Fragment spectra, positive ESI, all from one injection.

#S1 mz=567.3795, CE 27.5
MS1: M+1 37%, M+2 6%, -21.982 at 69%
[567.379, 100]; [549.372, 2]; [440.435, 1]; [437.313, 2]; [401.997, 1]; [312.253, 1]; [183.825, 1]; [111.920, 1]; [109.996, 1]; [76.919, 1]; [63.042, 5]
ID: Ion formula C29H56N2NaO5S+; adduct and structure open. This ion alone may not settle the call. Elutes at 661 s.

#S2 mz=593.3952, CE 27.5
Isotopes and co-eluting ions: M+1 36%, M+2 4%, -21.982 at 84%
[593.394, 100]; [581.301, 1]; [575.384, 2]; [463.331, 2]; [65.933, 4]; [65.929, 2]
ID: Tentative composition C31H58N2NaO5S+. This ion alone may not settle the call. Elutes at 661 s.

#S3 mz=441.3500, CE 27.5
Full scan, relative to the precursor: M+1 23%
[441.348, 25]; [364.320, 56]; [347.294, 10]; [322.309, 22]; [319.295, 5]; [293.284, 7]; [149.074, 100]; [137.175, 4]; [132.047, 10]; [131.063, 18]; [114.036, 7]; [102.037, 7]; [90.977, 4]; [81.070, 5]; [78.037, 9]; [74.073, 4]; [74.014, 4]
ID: Tentative composition C25H49N2O2S+. Confidence 0.66. Elutes at 652 s.
Ranked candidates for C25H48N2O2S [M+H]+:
CCCCCCCCC=CCCCCCCCCCC(=O)NCCC(=O)NCCS (in silico) (0.14)
not listed (0.86)
Assigned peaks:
78.037 C2H8NS+
81.070 C6H9+
102.037 C4H8NS+
114.036 C5H8NS+
131.063 C5H11N2S+
132.047 C5H10NOS+
149.074 C5H13N2OS+
293.284 C20H37O+
322.309 C21H40NO+
347.294 C23H39O2+
364.320 C23H42NO2+
441.348 C25H49N2O2S+ (precursor)

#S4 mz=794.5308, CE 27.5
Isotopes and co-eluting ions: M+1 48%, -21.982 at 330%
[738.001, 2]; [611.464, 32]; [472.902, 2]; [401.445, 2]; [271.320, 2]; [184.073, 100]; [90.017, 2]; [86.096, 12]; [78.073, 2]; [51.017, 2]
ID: Likely the lipid PC 36:6;O (C44H76NO9P, [M+H]+). Confidence 0.83. Elutes at 636 s.
Assigned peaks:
86.096 C5H12N+

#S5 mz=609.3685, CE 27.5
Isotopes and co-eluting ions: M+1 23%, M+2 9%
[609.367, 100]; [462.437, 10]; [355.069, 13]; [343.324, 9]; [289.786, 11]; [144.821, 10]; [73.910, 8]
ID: Tentative composition C31H58KN2O5S+. This ion alone may not settle the call. Elutes at 654 s.

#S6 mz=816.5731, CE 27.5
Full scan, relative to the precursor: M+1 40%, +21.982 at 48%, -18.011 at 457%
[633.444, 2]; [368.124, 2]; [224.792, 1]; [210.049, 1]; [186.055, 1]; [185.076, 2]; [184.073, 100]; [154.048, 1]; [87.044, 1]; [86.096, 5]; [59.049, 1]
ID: Tentative composition C44H83NO10P+. Confidence 0.81. Elutes at 642 s.
Assigned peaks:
86.096 C5H12N+

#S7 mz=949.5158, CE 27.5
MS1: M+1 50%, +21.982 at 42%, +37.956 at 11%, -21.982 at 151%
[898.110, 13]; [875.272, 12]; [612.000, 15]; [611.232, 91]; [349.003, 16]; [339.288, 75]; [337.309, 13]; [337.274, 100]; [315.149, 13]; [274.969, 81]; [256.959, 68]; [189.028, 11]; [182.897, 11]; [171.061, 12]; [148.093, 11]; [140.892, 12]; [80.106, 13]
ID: Tentative composition C45H84NaO15P2+. This ion alone may not settle the call. Confidence 0.72. Elutes at 649 s.
Assigned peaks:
189.028 C5H11NaO4P+
256.959 C3H8NaO8P2+
274.969 C3H10NaO9P2+
337.274 C21H37O3+
337.309 C22H41O2+
339.288 C19H40NaO3+

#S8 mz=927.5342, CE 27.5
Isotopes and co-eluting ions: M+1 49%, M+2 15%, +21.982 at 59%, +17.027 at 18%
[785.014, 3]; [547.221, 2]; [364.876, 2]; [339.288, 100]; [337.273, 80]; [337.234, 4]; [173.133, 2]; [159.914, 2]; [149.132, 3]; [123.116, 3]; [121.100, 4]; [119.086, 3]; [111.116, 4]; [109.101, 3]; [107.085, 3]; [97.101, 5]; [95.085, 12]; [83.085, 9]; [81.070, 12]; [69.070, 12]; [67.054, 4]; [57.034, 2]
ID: Tentatively CCCCCC=CC=CCCCCCCCCC(=O)OCC(O)COP(=O)(O)OCC(O)COP(=O)(O)OCC(O)COC(=O)CCCCCCCCCC=CCCCCCC or a related isomer (C45H84O15P2, [M+H]+). Confidence 0.50. Elutes at 636 s.
Ranked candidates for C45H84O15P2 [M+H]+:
CCCCCC=CC=CCCCCCCCCC(=O)OCC(O)COP(=O)(O)OCC(O)COP(=O)(O)OCC(O)COC(=O)CCCCCCCCCC=CCCCCCC (0.50)
not listed (0.50)
Assigned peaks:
69.070 C5H9+
81.070 C6H9+
83.085 C6H11+
95.085 C7H11+
97.101 C7H13+
337.273 C21H37O3+
339.288 C21H39O3+

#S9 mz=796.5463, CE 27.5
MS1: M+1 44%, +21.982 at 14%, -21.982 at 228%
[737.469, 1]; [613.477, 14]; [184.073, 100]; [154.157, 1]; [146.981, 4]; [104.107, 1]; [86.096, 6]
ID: Ion C44H79NO9P+, likely [M+H]+ of C44H78NO9P; structure open. This scan alone may not settle the call. Confidence 0.80. Elutes at 647 s.
Assigned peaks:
86.096 C5H12N+
613.477 C32H70O8P+

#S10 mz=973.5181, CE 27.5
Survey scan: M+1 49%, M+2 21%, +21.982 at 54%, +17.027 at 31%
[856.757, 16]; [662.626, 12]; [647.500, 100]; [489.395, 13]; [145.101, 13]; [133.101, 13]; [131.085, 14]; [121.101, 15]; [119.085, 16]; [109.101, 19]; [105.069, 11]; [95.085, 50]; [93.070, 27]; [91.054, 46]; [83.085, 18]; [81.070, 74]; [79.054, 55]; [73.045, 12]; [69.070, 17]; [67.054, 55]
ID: Small ions: 145.101 C11H13+, 133.101 C10H13+, 121.101 C9H13+, 119.085 C9H11+, 109.101 C8H13+, 105.069 C8H9+, 95.085 C7H11+, 93.070 C7H9+, 91.054 C7H7+, 83.085 C6H11+, 81.070 C6H9+, 79.054 C6H7+, 69.070 C5H9+, 67.054 C5H7+. Elutes at 639 s.

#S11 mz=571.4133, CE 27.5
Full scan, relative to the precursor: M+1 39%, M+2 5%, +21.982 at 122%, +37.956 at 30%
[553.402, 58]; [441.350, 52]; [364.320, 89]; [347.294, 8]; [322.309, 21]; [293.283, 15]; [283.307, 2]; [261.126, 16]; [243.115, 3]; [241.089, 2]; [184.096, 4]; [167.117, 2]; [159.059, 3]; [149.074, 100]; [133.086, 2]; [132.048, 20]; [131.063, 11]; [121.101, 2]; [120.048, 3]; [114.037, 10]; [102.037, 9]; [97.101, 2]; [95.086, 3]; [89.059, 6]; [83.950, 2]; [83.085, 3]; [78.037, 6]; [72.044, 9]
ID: Ion C31H59N2O5S+, likely [M+H]+ of C31H58N2O5S; structure open. Confidence 0.82. Elutes at 661 s.
Ranked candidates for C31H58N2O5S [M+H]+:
CCCCCCCCC=CCCCCCCCCCC(=O)SCCNC(=O)CCNC(=O)C(O)C(C)(C)CO (in silico) (0.16)
not listed (0.84)
Assigned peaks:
72.044 C3H6NO+
78.037 C2H8NS+
102.037 C4H8NS+
114.037 C5H8NS+
131.063 C5H11N2S+
132.048 C5H10NOS+
149.074 C5H13N2OS+
261.126 C11H21N2O3S+
293.283 C20H37O+
322.309 C21H40NO+
347.294 C23H39O2+
364.320 C23H42NO2+
441.350 C25H49N2O2S+
553.402 C31H57N2O4S+

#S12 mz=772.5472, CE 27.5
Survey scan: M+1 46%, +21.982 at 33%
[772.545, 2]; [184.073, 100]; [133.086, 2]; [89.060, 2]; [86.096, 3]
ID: A weak lead: PC 34:3;O, C42H78NO9P, [M+H]+. Confidence 0.58. Elutes at 638 s.

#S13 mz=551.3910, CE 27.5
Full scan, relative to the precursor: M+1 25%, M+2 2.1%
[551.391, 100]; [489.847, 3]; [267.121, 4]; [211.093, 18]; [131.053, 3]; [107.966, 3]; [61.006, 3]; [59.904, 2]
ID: Tentative composition C30H56NaO7+. Elutes at 643 s.
Assigned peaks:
211.093 C9H16NaO4+
267.121 C14H19O5+
551.391 C30H56NaO7+ (precursor)

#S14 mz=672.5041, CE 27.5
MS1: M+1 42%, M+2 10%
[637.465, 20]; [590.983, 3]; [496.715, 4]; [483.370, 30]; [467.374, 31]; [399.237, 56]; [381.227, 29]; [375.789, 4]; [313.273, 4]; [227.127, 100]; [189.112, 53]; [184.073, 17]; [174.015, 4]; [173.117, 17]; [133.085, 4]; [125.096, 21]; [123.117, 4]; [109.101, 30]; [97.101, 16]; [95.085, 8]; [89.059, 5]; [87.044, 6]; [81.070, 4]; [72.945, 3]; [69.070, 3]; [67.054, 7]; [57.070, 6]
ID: Tentative composition C37H70NO9+. Elutes at 636 s.
Assigned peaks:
57.070 C4H9+
67.054 C5H7+
87.044 C4H7O2+
95.085 C7H11+
97.101 C7H13+
109.101 C8H13+
125.096 C8H13O+
173.117 C9H17O3+
189.112 C9H17O4+
227.127 C12H19O4+
399.237 C21H35O7+
467.374 C28H51O5+
637.465 C37H65O8+

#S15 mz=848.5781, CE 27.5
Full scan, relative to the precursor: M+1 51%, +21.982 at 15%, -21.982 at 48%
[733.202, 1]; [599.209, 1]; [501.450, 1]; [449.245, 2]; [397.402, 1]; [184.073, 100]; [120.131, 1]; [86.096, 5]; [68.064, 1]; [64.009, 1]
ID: Tentative composition C48H83NO9P+. Confidence 0.81. Elutes at 648 s.
Assigned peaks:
86.096 C5H12N+

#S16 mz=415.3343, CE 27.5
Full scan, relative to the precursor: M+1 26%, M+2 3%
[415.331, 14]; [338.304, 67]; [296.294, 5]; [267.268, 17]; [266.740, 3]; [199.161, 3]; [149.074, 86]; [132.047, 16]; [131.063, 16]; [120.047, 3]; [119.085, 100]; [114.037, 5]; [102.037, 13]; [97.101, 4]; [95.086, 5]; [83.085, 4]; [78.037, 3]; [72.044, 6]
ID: Small ions: 119.085 C9H11+, 72.044 C3H6NO+. Tentative formulas, best first: C23H47N2O2S+ 0.22. Elutes at 653 s.

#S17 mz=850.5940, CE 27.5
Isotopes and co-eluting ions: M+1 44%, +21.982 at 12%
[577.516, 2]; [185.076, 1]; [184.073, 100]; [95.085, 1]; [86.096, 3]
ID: Likely the lipid PC 40:6;O (C48H84NO9P, [M+H]+). Confidence 0.71. Elutes at 638 s.

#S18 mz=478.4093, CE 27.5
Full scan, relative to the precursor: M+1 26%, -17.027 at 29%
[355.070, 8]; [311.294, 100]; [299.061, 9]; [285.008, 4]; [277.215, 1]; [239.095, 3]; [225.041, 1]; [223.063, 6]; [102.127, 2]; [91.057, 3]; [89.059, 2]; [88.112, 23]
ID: Small ions: 88.112 C5H14N+. Tentative formulas, best first: C26H56NO6+ 0.19. Elutes at 640 s.

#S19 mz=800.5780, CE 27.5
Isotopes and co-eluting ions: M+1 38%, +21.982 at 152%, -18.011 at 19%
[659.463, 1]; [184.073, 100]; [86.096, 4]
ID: Likely the lipid PC 36:3;O (C44H82NO9P, [M+H]+). Confidence 0.72. Elutes at 654 s.

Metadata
MS platform: Thermo Q Exactive Orbitrap
Study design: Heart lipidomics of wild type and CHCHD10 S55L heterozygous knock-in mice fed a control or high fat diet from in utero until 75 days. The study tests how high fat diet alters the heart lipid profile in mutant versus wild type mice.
This injection: method: positive mode; run type: pooled QC; treatment: Control Diet; chromatography: Reversed phase; Imtakt Cadenza CD-C18 (150 x 2.1mm, 3um); material: Heart
Title: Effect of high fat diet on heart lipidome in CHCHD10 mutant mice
